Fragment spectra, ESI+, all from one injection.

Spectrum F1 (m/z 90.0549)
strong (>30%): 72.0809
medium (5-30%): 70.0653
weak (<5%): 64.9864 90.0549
Tentative composition C3H8NO2+. Some main peaks are unassigned, so the spectrum may be mixed. Elutes at 379 s. Collision energy 40.

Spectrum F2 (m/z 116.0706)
strong (>30%): 70.0653 [C4H8N+ (CH2O2 lost)]
medium (5-30%): 116.0708 [C5H10NO2+ precursor]
weak (<5%): 58.0654
Tentatively Proline, O=C(O)C1CCCN1 (C5H9NO2, [M+H]+). Likely class: Carboxylic acids and derivatives. (p = 0.59). Elutes at 391 s. Collision energy 40.
Structure candidates for C5H9NO2 [M+H]+, most likely first: Proline, O=C(O)C1CCCN1 (59%); not listed (41%)

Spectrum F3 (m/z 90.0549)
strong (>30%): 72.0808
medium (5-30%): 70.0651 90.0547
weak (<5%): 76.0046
The ion is C3H8NO2+. Some main peaks are unassigned, so the spectrum may be mixed. Elutes at 425 s. Collision energy 40.

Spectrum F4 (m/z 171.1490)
strong (>30%): 58.0655 [C3H8N+ (C6H11NO lost)] 59.0688
medium (5-30%): 96.0809 [C6H10N+ (C3H9NO lost)] 97.0841 114.1108 115.0949 154.1422 155.1263
weak (<5%): 55.0546 [C4H7+ (C5H12N2O lost)] 56.0579 80.0576 110.1047 113.1075 137.1159
Tentative composition C9H19N2O+. (p = 0.86). Elutes at 384 s. Collision energy 40.
Structure candidates for C9H18N2O [M+H]+, most likely first: CC1(C)CC(=NO)CC(C)(C)N1 (19%); not listed (81%)

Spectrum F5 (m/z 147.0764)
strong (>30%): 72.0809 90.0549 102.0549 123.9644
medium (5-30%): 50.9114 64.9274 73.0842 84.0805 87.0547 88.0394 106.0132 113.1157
Likely formula C5H10N2O3 ([M+H]+, ion C5H11N2O3+). The spectrum may be mixed. Elutes at 380 s. Collision energy 40.

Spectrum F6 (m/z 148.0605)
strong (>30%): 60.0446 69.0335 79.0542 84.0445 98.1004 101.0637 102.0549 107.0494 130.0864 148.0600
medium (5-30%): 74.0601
The ion is C5H10NO4+. The spectrum may be mixed. Elutes at 434 s. Collision energy 40.

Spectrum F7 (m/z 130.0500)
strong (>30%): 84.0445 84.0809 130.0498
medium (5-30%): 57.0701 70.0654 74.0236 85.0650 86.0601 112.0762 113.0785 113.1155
Tentative composition C5H8NO3+. The spectrum may be mixed. Elutes at 406 s. Collision energy 40.

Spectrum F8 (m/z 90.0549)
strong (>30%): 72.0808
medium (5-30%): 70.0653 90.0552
The ion is C3H8NO2+. Some main peaks are unassigned, so the spectrum may be mixed. Elutes at 401 s. Collision energy 40.

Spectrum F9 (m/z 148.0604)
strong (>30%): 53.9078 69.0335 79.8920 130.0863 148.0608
The ion is C5H10NO4+. This scan alone may not settle the call. Some main peaks are unassigned, so the spectrum may be mixed. The spectrum may be mixed. Elutes at 422 s. Collision energy 40.

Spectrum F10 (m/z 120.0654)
strong (>30%): 56.0496 [C3H6N+ (CH2O2 + H2O lost)] 73.0599 74.0601 [C3H8NO+ (CH2O2 lost)] 74.0785 120.0692
medium (5-30%): 80.0582 102.0547 [C4H8NO2+ (H2O lost)]
Tentatively threonine, CC(O)C(N)C(=O)O (C4H9NO3, [M+H]+). Likely class: Carboxylic acids and derivatives. (p = 0.65) The spectrum may be mixed. Elutes at 423 s. Collision energy 40.
Structure candidates for C4H9NO3 [M+H]+, most likely first: threonine, CC(O)C(N)C(=O)O (65%); Homoserine, NC(CCO)C(=O)O (5%); not listed (30%)

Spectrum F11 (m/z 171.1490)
strong (>30%): 58.0655 [C3H8N+ (C6H11NO lost)] 59.0688
medium (5-30%): 55.0546 [C4H7+ (C5H12N2O lost)] 96.0808 [C6H10N+ (C3H9NO lost)] 97.0840 154.1422 155.1263
weak (<5%): 56.0579 72.0809 [C4H10N+ (C5H9NO lost)] 82.0653 83.0686 114.1109 115.0949 137.1157
Tentative composition C9H19N2O+. (p = 0.86). Elutes at 399 s. Collision energy 40.
Structure candidates for C9H18N2O [M+H]+, most likely first: CC1(C)CC(=NO)CC(C)(C)N1 (19%); not listed (81%)

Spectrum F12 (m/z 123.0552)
strong (>30%): 123.0553 [C6H7N2O+ precursor]
medium (5-30%): 80.0496 [C5H6N+ (HNCO lost)]
weak (<5%): 52.9914 96.0443 [C5H6NO+ (HCN lost)] 101.0577 106.0286 [C6H4NO+ (NH3 lost)]
[M+H]+ of C6H6N2O, probably Nicotinamide, NC(=O)c1cccnc1. Likely class: Pyridines and derivatives. (p = 0.87). Elutes at 370 s. Collision energy 40.
Structure candidates for C6H6N2O [M+H]+, most likely first: Nicotinamide, NC(=O)c1cccnc1 (87%); not listed (13%)

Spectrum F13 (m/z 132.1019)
strong (>30%): 86.0964 [C5H12N+ (CH2O2 lost)]
medium (5-30%): 69.0700 [C5H9+ (CH5NO2 lost)] 132.1020 [C6H14NO2+ precursor]
Tentatively Isoleucine, CCC(C)C(N)C(=O)O or a related isomer (C6H13NO2, [M+H]+). Likely class: Carboxylic acids and derivatives. (p = 0.53). Elutes at 409 s. Collision energy 40.
Structure candidates for C6H13NO2 [M+H]+, most likely first: Isoleucine, CCC(C)C(N)C(=O)O (32%); Leucine, CC(C)CC(N)C(=O)O (9%); Norleucine, CCCCC(N)C(=O)O (3%); not listed (56%)

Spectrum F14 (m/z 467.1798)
strong (>30%): 57.0702 [C4H9+] 89.0598 [C4H9O2+] 90.0631
medium (5-30%): 55.0546 [C4H7+] 58.0736 73.0649 [C4H9O+] 98.9842 [H4O4P+] 101.0961 [C6H13O+] 102.0996 124.9999 [C2H6O4P+]
weak (<5%): 146.1257 169.0259 [C4H10O5P+] 178.9506 187.0362
Likely formula C16H36O11P2 ([M+H]+, ion C16H37O11P2+). Likely class: Organic phosphoric acids and derivatives. (p = 0.82). Elutes at 376 s. Collision energy 40.
Structure candidates for C16H36O11P2 [M+H]+, most likely first: CCCCOCCOCCOP(=O)(O)OP(=O)(O)OCCOCCOCCCC (in silico) (20%); not listed (80%)

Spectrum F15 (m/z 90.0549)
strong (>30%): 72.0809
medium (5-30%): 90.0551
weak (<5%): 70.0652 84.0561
Tentative composition C3H8NO2+. Some main peaks are unassigned, so the spectrum may be mixed. Elutes at 390 s. Collision energy 40.

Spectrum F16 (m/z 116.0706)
strong (>30%): 70.0653 [C4H8N+ (CH2O2 lost)]
medium (5-30%): 116.0707 [C5H10NO2+ precursor]
weak (<5%): 58.0655
Tentatively Proline, O=C(O)C1CCCN1 (C5H9NO2, [M+H]+). Likely class: Carboxylic acids and derivatives. (p = 0.59). Elutes at 379 s. Collision energy 40.
Structure candidates for C5H9NO2 [M+H]+, most likely first: Proline, O=C(O)C1CCCN1 (59%); not listed (41%)

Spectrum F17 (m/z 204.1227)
strong (>30%): 60.0447 [C2H6NO+ (C7H12O3 lost)] 84.0444 [C4H6NO+ (C5H12O3 lost)] 90.0550 [C3H8NO2+ (C6H10O2 lost)] 96.0445 [C5H6NO+ (C4H12O3 lost)] 98.0605 [C5H8NO+ (C4H10O3 lost)] 126.0552 [C6H8NO2+ (C3H10O2 lost)] 138.0550 [C7H8NO2+ (C2H10O2 lost)] 144.0659 [C6H10NO3+ (C3H8O lost)]
medium (5-30%): 51.0360 72.0443 [C3H6NO+ (C6H12O3 lost)] 80.0498 [C5H6N+ (C4H12O4 lost)] 97.0281 [C5H5O2+ (C4H13NO2 lost)] 123.0811 [C8H11O+ (CH7NO3 lost)]
Tentative composition C9H18NO4+. (p = 0.87) The spectrum may be mixed. Elutes at 425 s. Collision energy 40.

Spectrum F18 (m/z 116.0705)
strong (>30%): 70.0653 [C4H8N+ pyrrolinium (proline/pyrrolidine immonium)]
medium (5-30%): 116.0707 [C5H10NO2+ precursor]
weak (<5%): 58.0654
[M+H]+ of C5H9NO2, probably Proline, O=C(O)C1CCCN1. Likely class: Carboxylic acids and derivatives. (p = 0.72). Elutes at 426 s. Collision energy 40.
Structure candidates for C5H9NO2 [M+H]+, most likely first: Proline, O=C(O)C1CCCN1 (72%); not listed (28%)

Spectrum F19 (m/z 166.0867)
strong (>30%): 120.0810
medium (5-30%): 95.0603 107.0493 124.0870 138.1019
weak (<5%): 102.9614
Neutral losses: CH2O2 to 120.0810. By mass alone: 124.0870 C6H10N3+, 120.0810 C8H10N+, 107.0493 C7H7O+, 95.0603 C5H7N2+. Commonly read as 120.0810 (phenylalanine immonium), though other structures fit. Formula: undetermined. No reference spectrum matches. The spectrum may be mixed. Elutes at 393 s. Collision energy 40.

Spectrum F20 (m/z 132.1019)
strong (>30%): 86.0965 [C5H12N+ (CH2O2 lost)]
medium (5-30%): 69.0701 [C5H9+ (CH5NO2 lost)]
weak (<5%): 132.1020 [C6H14NO2+ precursor]
Likely formula C6H13NO2 ([M+H]+, ion C6H14NO2+). Likely class: Carboxylic acids and derivatives. (p = 0.77). Elutes at 374 s. Collision energy 40.
Structure candidates for C6H13NO2 [M+H]+, most likely first: Leucine, CC(C)CC(N)C(=O)O (34%); Isoleucine, CCC(C)C(N)C(=O)O (7%); not listed (59%)

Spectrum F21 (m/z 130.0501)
strong (>30%): 70.0652 84.0446 [C4H6NO+ (CH2O2 lost)] 84.0808 86.0600 [C4H8NO+ (CO2 lost)]
medium (5-30%): 56.0496 [C3H6N+ (C2H2O3 lost)] 57.0703 74.0965 88.0956 95.0490 104.1349 112.0758 130.0501 [C5H8NO3+ precursor]
Tentative composition C5H8NO3+. (p = 0.56) The spectrum may be mixed. Elutes at 419 s. Collision energy 40.
Structure candidates, most likely first: glutamic acid, NC(CCC(=O)O)C(=O)O as [M+H-H2O]+ (13%); 4-Oxoproline, O=C1CNC(C(=O)O)C1 as [M+H]+ (4%); not listed (83%)

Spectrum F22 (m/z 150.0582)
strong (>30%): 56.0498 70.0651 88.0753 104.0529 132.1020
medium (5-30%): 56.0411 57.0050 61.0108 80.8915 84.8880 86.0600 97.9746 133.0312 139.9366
Neutral losses: CH2O2 to 104.0529. By mass alone: 88.0753 C4H10NO+, 86.0600 C4H8NO+, 70.0651 C4H8N+, 56.0498 C3H6N+. Commonly read as 70.0651 (proline immonium), though other structures fit. Formula: undetermined. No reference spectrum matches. The spectrum may be mixed. Elutes at 410 s. Collision energy 40.

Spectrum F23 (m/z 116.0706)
strong (>30%): 70.0652 [C4H8N+ (CH2O2 lost)]
medium (5-30%): 116.0706 [C5H10NO2+ precursor]
weak (<5%): 58.0654
Tentatively Proline, O=C(O)C1CCCN1 (C5H9NO2, [M+H]+). Likely class: Carboxylic acids and derivatives. (p = 0.59). Elutes at 403 s. Collision energy 40.
Structure candidates for C5H9NO2 [M+H]+, most likely first: Proline, O=C(O)C1CCCN1 (59%); not listed (41%)

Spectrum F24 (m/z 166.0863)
strong (>30%): 120.0809 [C8H10N+ (CH2O2 lost)]
medium (5-30%): 107.0492 [C7H7O+ (C2H5NO lost)] 120.0201 [C7H4O2+•] 124.0871 143.0368 166.0859 [C9H12NO2+ precursor]
Likely formula C9H11NO2 ([M+H]+, ion C9H12NO2+). (p = 0.85) The spectrum may be mixed. Elutes at 404 s. Collision energy 40.
Structure candidates for C9H11NO2 [M+H]+, most likely first: Phenylalanine, NC(Cc1ccccc1)C(=O)O (34%); not listed (66%)

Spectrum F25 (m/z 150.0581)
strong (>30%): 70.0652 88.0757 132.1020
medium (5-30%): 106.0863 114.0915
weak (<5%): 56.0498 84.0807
By mass alone: 88.0757 C4H10NO+, 70.0652 C4H8N+. Commonly read as 70.0652 (proline immonium), though other structures fit. Formula: undetermined. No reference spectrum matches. The spectrum may be mixed. Elutes at 434 s. Collision energy 40.

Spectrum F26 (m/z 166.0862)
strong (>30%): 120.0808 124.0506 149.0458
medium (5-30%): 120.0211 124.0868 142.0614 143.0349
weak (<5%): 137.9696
Likely formula C9H11NO2 ([M+H]+, ion C9H12NO2+). The spectrum may be mixed. Elutes at 417 s. Collision energy 40.

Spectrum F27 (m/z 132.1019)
strong (>30%): 86.0964 [C5H12N+ (CH2O2 lost)]
medium (5-30%): 69.0700 [C5H9+ (CH5NO2 lost)]
Likely formula C6H13NO2 ([M+H]+, ion C6H14NO2+). Likely class: Carboxylic acids and derivatives. (p = 0.86). Elutes at 386 s. Collision energy 40.
Structure candidates for C6H13NO2 [M+H]+, most likely first: Leucine, CC(C)CC(N)C(=O)O (34%); Norleucine, CCCCC(N)C(=O)O (13%); not listed (53%)

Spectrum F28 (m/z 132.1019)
strong (>30%): 86.0964 [C5H12N+ (CH2O2 lost)]
medium (5-30%): 69.0699 [C5H9+ (CH5NO2 lost)] 132.1019 [C6H14NO2+ precursor]
weak (<5%): 86.0601 88.0755
Tentatively Isoleucine, CCC(C)C(N)C(=O)O or a related isomer (C6H13NO2, [M+H]+). (p = 0.53). Elutes at 420 s. Collision energy 40.
Structure candidates for C6H13NO2 [M+H]+, most likely first: Isoleucine, CCC(C)C(N)C(=O)O (32%); Leucine, CC(C)CC(N)C(=O)O (9%); Norleucine, CCCCC(N)C(=O)O (3%); not listed (56%)

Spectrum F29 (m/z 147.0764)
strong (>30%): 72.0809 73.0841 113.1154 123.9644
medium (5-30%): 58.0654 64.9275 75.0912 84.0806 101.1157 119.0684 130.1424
The ion is C5H11N2O3+. Some main peaks are unassigned, so the spectrum may be mixed. The spectrum may be mixed. Elutes at 437 s. Collision energy 40.

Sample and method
Species: Mus musculus
Instrument: Thermo Q Exactive Orbitrap
Material: tumor interstitial fluid (pancreatic ductal adenocarcinoma)
Genotype: control (Arg1fl/fl)
Sample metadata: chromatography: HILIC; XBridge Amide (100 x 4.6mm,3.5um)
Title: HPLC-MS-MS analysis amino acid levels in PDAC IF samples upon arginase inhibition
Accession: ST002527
